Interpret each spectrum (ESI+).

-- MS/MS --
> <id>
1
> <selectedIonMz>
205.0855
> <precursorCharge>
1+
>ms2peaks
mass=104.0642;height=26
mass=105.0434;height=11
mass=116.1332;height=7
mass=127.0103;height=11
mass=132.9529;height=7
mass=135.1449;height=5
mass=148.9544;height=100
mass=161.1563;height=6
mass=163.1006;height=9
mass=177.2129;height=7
Best ion formula, uncertain: C12H13O3+. This scan alone may not settle the call. Much of the strong signal is not assigned to this ion. It comes off at 232 s.

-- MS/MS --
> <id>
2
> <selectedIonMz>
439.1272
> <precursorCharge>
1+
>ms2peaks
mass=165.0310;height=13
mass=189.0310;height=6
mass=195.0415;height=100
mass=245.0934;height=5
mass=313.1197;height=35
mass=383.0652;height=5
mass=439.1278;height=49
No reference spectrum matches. Ranked ion formulas (unconfirmed): C17H29O9P2+, score 0.51; C22H25NaO6P+, score 0.25. If right, neutral C17H28O9P2, [M+H]+. If C17H29O9P2+: fragments: 313.1197 C15H22O5P+, 195.0415 C6H12O5P+, 165.0310 C5H10O4P+. It comes off at 278 s.

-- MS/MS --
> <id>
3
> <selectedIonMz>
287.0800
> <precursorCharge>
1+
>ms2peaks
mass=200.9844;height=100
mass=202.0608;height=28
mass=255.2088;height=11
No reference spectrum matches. Ranked ion formulas (unconfirmed): C10H15N4O4S+, score 0.37. It comes off at 244 s.

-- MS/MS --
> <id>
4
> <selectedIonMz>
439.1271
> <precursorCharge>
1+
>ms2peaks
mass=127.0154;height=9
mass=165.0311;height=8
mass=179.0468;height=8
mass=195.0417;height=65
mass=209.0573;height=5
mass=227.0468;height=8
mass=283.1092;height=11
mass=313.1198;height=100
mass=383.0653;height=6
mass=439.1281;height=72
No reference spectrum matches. Ranked ion formulas (unconfirmed): C17H29O9P2+, score 0.55; C22H25NaO6P+, score 0.28. If right, neutral C17H28O9P2, [M+H]+. If C17H29O9P2+: fragments: 313.1198 C15H22O5P+, 283.1092 C14H20O4P+, 195.0417 C6H12O5P+. It comes off at 260 s.

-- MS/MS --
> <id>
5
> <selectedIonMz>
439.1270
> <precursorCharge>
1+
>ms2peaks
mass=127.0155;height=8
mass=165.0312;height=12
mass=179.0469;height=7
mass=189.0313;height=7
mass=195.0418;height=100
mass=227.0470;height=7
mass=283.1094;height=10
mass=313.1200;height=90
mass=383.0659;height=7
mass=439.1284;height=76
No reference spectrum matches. Ranked ion formulas (unconfirmed): C17H29O9P2+, score 0.35; C22H25NaO6P+, score 0.11. It comes off at 268 s.

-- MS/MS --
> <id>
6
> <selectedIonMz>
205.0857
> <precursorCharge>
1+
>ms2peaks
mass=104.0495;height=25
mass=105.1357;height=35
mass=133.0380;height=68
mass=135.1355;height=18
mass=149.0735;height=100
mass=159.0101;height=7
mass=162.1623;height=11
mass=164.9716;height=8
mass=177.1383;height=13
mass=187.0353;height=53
Best ion formula, uncertain: C12H13O3+. This scan alone may not settle the call. Much of the strong signal is not assigned to this ion. It comes off at 198 s.

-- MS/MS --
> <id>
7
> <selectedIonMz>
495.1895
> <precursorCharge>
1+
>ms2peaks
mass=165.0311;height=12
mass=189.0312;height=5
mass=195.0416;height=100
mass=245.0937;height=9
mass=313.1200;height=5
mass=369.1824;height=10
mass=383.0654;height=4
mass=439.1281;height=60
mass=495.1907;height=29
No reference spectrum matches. Ranked ion formulas (unconfirmed): C21H37O9P2+, score 0.86. If right, neutral C21H36O9P2, [M+H]+. If C21H37O9P2+: peaks explained: 439.1281 C17H29O9P2+, 369.1824 C19H30O5P+, 195.0416 C6H12O5P+, 165.0311 C5H10O4P+. Precursor loses C4H8 to 439.1281. It comes off at 283 s.

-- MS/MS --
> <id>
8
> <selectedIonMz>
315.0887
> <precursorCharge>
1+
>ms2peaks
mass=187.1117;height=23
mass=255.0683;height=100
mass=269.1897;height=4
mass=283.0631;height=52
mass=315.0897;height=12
Main product ions: 283.0631 C16H12ClN2O+, 255.0683 C15H12ClN2+, 187.1117 C13H15O+. Best ion formula, uncertain: C17H16ClN2O2+. Confidence 0.64. It comes off at 224 s.
Ranked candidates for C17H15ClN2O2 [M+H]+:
  0.42 COC1N=C(c2ccccc2)c2cc(Cl)ccc2N(C)C1=O
  0.06 COCN1C(=O)CN=C(c2ccccc2)c2cc(Cl)ccc21
  0.52 other

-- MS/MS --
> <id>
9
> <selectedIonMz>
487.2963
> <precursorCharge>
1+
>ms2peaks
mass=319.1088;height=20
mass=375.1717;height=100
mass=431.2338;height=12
Peaks explained: 431.2338 C25H36O4P+, 375.1717 C21H28O4P+, 319.1088 C17H20O4P+. [M+H]+ of C29H43O4P; best candidate, uncertain: CC(C)(C)c1cc2c(c(C(C)(C)C)c1)OP(=O)(O)Oc1c(cc(C(C)(C)C)cc1C(C)(C)C)C2. Class: Organic phosphoric acids and derivatives. Confidence 0.54. It comes off at 301 s.
Ranked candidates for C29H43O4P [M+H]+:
  0.54 CC(C)(C)c1cc2c(c(C(C)(C)C)c1)OP(=O)(O)Oc1c(cc(C(C)(C)C)cc1C(C)(C)C)C2
  0.04 CC(C)(C)c1ccc2c(C(C)(C)C)c1Cc1c(C(C)(C)C)ccc(c1C(C)(C)C)OP(=O)(O)O2
  0.04 COP1(=O)Oc2c(cc(C(C)(C)C)cc2C(C)(C)C)-c2cc(C(C)(C)C)cc(C(C)(C)C)c2O1
  0.04 CC(C)(C)c1cc2c(c(C(C)(C)C)c1)Cc1c(cc(C(C)(C)C)cc1C(C)(C)C)OP(=O)(O)O2
  0.34 other

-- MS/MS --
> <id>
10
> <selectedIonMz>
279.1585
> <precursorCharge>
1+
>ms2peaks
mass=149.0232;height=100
[M+H]+ of C16H22O4; a weak lead is Dibutyl phthalate, CCCCOC(=O)c1ccccc1C(=O)OCCCC or something close to it. Confidence 0.52. It comes off at 303 s.
Ranked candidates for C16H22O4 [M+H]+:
  0.52 Dibutyl phthalate, CCCCOC(=O)c1ccccc1C(=O)OCCCC
  0.07 Diisobutyl phthalate, CC(C)COC(=O)c1ccccc1C(=O)OCC(C)C
  0.05 MEHP, CCCCC(CC)COC(=O)c1ccccc1C(=O)O
  0.36 other

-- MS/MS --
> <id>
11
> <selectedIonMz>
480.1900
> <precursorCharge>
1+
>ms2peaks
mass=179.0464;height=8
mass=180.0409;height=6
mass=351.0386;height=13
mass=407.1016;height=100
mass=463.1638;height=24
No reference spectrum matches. Ranked ion formulas (unconfirmed): C29H26N3O4+, score 0.90. If C29H26N3O4+: fragment formulas: 463.1638 C29H23N2O4+, 407.1016 C25H15N2O4+, 180.0409 C7H6N3O3+. Precursor loses NH3 to 463.1638. It comes off at 266 s.

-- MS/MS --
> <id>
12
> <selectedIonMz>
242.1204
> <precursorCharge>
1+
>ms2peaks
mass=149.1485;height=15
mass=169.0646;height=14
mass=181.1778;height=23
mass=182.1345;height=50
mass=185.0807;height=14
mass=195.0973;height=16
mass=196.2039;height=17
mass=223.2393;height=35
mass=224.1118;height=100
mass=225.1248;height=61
Best ion formula, uncertain: C12H20NO2S+. This scan alone may not settle the call. Much of the strong signal is not assigned to this ion. It comes off at 223 s.

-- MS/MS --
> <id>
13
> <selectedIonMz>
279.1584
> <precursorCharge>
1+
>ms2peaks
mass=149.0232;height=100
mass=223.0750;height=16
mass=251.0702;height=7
Ion C16H23O4+, likely [M+H]+ of C16H22O4; structure open. This scan alone may not settle the call. Confidence 0.75. It comes off at 284 s.
Ranked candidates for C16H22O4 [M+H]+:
  0.08 Dibutyl phthalate, CCCCOC(=O)c1ccccc1C(=O)OCCCC
  0.04 Diisobutyl phthalate, CC(C)COC(=O)c1ccccc1C(=O)OCC(C)C
  0.03 MEHP, CCCCC(CC)COC(=O)c1ccccc1C(=O)O
  0.85 other

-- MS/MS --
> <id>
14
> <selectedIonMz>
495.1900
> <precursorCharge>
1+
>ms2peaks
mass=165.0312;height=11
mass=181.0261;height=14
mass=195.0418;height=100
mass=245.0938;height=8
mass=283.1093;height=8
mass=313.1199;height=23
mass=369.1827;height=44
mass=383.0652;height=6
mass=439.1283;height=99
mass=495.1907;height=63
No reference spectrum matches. Ranked ion formulas (unconfirmed): C21H37O9P2+, score 0.62. If right, neutral C21H36O9P2, [M+H]+. If C21H37O9P2+: fragment formulas: 439.1283 C17H29O9P2+, 369.1827 C19H30O5P+, 313.1199 C15H22O5P+, 195.0418 C6H12O5P+, 181.0261 C5H10O5P+, 165.0312 C5H10O4P+. Precursor loses C4H8 to 439.1283. It comes off at 295 s.

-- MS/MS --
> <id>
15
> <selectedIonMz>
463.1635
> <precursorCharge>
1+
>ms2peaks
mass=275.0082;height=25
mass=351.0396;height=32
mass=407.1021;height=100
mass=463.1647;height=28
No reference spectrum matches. Ranked ion formulas (unconfirmed): C21H27N4O6S+, score 0.57. If right, neutral C21H26N4O6S, [M+H]+. If C21H27N4O6S+: fragment formulas: 407.1021 C17H19N4O6S+, 351.0396 C13H11N4O6S+, 275.0082 C7H7N4O6S+. Precursor loses C4H8 to 407.1021. It comes off at 253 s.

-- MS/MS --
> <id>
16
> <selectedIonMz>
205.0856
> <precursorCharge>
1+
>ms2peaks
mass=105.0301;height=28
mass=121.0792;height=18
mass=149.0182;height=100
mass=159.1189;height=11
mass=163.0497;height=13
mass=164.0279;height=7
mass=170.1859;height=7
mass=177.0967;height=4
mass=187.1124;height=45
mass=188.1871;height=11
Best ion formula, uncertain: C12H13O3+. This scan alone may not settle the call. Much of the strong signal is not assigned to this ion. It comes off at 250 s.

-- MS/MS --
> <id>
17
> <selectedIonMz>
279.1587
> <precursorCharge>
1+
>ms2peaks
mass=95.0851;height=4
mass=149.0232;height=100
[M+H]+ of C16H22O4; a weak lead is Dibutyl phthalate, CCCCOC(=O)c1ccccc1C(=O)OCCCC or something close to it. Confidence 0.52. It comes off at 257 s.
Ranked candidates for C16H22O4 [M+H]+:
  0.52 Dibutyl phthalate, CCCCOC(=O)c1ccccc1C(=O)OCCCC
  0.07 Diisobutyl phthalate, CC(C)COC(=O)c1ccccc1C(=O)OCC(C)C
  0.05 MEHP, CCCCC(CC)COC(=O)c1ccccc1C(=O)O
  0.36 other

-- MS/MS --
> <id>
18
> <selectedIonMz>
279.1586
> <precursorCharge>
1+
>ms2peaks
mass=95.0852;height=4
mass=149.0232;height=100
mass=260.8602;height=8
Ion C16H23O4+, likely [M+H]+ of C16H22O4; structure open. Class: Benzene and substituted derivatives. Confidence 0.86. It comes off at 202 s.
Ranked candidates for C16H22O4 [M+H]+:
  0.30 Dibutyl phthalate, CCCCOC(=O)c1ccccc1C(=O)OCCCC
  0.11 MEHP, CCCCC(CC)COC(=O)c1ccccc1C(=O)O
  0.10 Diisobutyl phthalate, CC(C)COC(=O)c1ccccc1C(=O)OCC(C)C
  0.06 Octyl hydrogen phthalate, CCCCCCCCOC(=O)c1ccccc1C(=O)O
  0.43 other

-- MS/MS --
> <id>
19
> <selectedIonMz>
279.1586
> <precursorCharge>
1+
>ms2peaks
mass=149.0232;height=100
[M+H]+ of C16H22O4; a weak lead is Dibutyl phthalate, CCCCOC(=O)c1ccccc1C(=O)OCCCC or something close to it. Class: Benzene and substituted derivatives. Confidence 0.51. It comes off at 294 s.
Ranked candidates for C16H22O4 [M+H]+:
  0.51 Dibutyl phthalate, CCCCOC(=O)c1ccccc1C(=O)OCCCC
  0.07 Diisobutyl phthalate, CC(C)COC(=O)c1ccccc1C(=O)OCC(C)C
  0.05 MEHP, CCCCC(CC)COC(=O)c1ccccc1C(=O)O
  0.37 other

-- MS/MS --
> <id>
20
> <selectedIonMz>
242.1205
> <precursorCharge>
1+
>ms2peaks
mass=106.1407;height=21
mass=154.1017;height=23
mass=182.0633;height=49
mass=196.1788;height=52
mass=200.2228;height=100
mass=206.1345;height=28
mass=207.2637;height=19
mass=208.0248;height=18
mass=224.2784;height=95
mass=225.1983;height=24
Best ion formula, uncertain: C12H20NO2S+. This scan alone may not settle the call. Much of the strong signal is not assigned to this ion. It comes off at 197 s.

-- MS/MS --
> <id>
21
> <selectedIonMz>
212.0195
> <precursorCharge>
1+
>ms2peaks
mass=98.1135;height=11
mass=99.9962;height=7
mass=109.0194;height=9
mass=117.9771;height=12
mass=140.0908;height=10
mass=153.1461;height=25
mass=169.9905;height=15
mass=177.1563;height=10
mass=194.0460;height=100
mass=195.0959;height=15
Composition C9H10NOS2+; not identified further. This scan alone may not settle the call. Much of the strong signal is not assigned to this ion. It comes off at 211 s.

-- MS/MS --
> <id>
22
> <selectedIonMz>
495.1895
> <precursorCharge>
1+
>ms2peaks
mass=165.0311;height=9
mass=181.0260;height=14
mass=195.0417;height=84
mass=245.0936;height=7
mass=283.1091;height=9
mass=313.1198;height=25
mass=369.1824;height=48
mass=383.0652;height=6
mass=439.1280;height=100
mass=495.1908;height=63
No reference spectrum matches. Ranked ion formulas (unconfirmed): C21H37O9P2+, score 0.83. If right, neutral C21H36O9P2, [M+H]+. If C21H37O9P2+: fragments: 439.1280 C17H29O9P2+, 369.1824 C19H30O5P+, 195.0417 C6H12O5P+. Precursor loses C4H8 to 439.1280. It comes off at 265 s.

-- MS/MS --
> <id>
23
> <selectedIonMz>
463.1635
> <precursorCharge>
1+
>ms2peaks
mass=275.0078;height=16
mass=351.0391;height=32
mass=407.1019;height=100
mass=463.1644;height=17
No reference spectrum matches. Ranked ion formulas (unconfirmed): C20H33O8P2+, score 0.36. Precursor loses C4H8 to 407.1019. It comes off at 270 s.

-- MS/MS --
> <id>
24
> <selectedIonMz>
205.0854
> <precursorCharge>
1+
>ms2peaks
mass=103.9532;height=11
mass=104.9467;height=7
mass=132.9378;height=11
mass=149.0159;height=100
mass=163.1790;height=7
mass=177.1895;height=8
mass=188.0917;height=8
Best ion formula, uncertain: C12H13O3+. This scan alone may not settle the call. Much of the strong signal is not assigned to this ion. It comes off at 240 s.

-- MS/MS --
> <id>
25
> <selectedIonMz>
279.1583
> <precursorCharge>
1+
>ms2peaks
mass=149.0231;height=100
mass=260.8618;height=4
Ion C16H23O4+, likely [M+H]+ of C16H22O4; structure open. Class: Benzene and substituted derivatives. Confidence 0.87. It comes off at 221 s.
Ranked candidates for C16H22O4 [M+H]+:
  0.30 Dibutyl phthalate, CCCCOC(=O)c1ccccc1C(=O)OCCCC
  0.11 MEHP, CCCCC(CC)COC(=O)c1ccccc1C(=O)O
  0.10 Diisobutyl phthalate, CC(C)COC(=O)c1ccccc1C(=O)OCC(C)C
  0.06 Octyl hydrogen phthalate, CCCCCCCCOC(=O)c1ccccc1C(=O)O
  0.43 other

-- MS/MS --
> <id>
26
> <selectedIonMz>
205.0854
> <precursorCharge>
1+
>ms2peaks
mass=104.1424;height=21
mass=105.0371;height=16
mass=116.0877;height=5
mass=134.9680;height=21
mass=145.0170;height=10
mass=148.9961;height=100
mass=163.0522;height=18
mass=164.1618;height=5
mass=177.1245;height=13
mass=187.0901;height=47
Best ion formula, uncertain: C12H13O3+. This scan alone may not settle the call. Much of the strong signal is not assigned to this ion. It comes off at 218 s.

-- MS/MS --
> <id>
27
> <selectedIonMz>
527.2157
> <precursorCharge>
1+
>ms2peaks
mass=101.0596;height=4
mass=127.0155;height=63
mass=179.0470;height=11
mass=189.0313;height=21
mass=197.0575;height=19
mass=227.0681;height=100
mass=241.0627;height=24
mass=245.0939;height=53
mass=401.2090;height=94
Ion C22H41O10P2+, likely [M+H]+ of C22H40O10P2; structure open. Confidence 0.81. It comes off at 251 s.
Ranked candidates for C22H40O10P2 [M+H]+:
  0.14 COP(=O)(OC)OCC(CO)(CO)COP(=O)(OC)Oc1ccc(C(C)(C)C)cc1C(C)(C)C (in silico)
  0.86 other

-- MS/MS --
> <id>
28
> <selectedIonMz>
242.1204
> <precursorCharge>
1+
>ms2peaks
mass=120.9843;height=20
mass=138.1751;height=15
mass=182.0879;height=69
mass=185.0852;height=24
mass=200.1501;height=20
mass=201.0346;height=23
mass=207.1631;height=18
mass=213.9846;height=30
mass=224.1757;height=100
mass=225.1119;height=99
Best ion formula, uncertain: C12H20NO2S+. This scan alone may not settle the call. Much of the strong signal is not assigned to this ion. It comes off at 214 s.

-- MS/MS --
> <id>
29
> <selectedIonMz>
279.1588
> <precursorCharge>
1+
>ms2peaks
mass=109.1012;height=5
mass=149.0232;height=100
Assigned ions: 149.0232 C8H5O3+, 109.1012 C8H13+. [M+H]+ of C16H22O4; a weak lead is Dibutyl phthalate, CCCCOC(=O)c1ccccc1C(=O)OCCCC or something close to it. Class: Benzene and substituted derivatives. Confidence 0.52. It comes off at 235 s.
Ranked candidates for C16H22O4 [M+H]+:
  0.52 Dibutyl phthalate, CCCCOC(=O)c1ccccc1C(=O)OCCCC
  0.07 Diisobutyl phthalate, CC(C)COC(=O)c1ccccc1C(=O)OCC(C)C
  0.05 MEHP, CCCCC(CC)COC(=O)c1ccccc1C(=O)O
  0.36 other

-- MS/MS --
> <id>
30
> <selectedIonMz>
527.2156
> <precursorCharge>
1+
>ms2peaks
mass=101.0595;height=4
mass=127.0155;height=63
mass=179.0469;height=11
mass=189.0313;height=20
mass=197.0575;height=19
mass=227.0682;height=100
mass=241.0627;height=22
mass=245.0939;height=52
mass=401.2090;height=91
Peaks explained: 401.2090 C20H34O6P+, 227.0682 C7H16O6P+. Ion C22H41O10P2+, likely [M+H]+ of C22H40O10P2; structure open. Confidence 0.81. It comes off at 270 s.
Ranked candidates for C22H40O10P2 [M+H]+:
  0.14 COP(=O)(OC)OCC(CO)(CO)COP(=O)(OC)Oc1ccc(C(C)(C)C)cc1C(C)(C)C (in silico)
  0.86 other

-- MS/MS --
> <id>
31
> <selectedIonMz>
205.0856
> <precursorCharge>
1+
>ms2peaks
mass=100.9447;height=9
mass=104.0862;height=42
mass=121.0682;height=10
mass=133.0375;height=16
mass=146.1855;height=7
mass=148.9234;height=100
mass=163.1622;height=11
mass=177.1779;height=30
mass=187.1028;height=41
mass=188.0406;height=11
Best ion formula, uncertain: C12H13O3+. This scan alone may not settle the call. Much of the strong signal is not assigned to this ion. It comes off at 209 s.

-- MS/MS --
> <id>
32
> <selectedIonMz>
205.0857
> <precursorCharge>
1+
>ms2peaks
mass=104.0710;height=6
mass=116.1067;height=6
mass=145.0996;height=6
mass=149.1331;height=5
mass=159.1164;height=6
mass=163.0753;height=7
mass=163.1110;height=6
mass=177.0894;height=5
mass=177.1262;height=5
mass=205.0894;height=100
Best ion formula, uncertain: C12H13O3+. This scan alone may not settle the call. It comes off at 197 s.

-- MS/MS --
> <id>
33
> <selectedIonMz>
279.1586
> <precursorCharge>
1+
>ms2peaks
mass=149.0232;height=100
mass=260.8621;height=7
[M+H]+ of C16H22O4; a weak lead is Dibutyl phthalate, CCCCOC(=O)c1ccccc1C(=O)OCCCC or something close to it. Class: Benzene and substituted derivatives. Confidence 0.51. It comes off at 190 s.
Ranked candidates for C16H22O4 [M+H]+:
  0.51 Dibutyl phthalate, CCCCOC(=O)c1ccccc1C(=O)OCCCC
  0.07 Diisobutyl phthalate, CC(C)COC(=O)c1ccccc1C(=O)OCC(C)C
  0.05 MEHP, CCCCC(CC)COC(=O)c1ccccc1C(=O)O
  0.37 other

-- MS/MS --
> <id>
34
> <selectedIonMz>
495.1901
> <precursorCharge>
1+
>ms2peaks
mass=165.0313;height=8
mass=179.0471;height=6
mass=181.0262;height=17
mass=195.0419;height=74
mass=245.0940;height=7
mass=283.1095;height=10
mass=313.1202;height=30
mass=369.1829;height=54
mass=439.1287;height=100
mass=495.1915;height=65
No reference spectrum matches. Ranked ion formulas (unconfirmed): C21H37O9P2+, score 0.52. If right, neutral C21H36O9P2, [M+H]+. If C21H37O9P2+: main product ions: 439.1287 C17H29O9P2+, 369.1829 C19H30O5P+, 313.1202 C15H22O5P+, 283.1095 C14H20O4P+, 195.0419 C6H12O5P+, 181.0262 C5H10O5P+. Precursor loses C4H8 to 439.1287. It comes off at 255 s.

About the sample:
Source: Homo sapiens
Mass spectrometer: LTQ Velos ETD
Material: blood plasma
Method: LC-MS/MS lipidomics positive mode
Clinical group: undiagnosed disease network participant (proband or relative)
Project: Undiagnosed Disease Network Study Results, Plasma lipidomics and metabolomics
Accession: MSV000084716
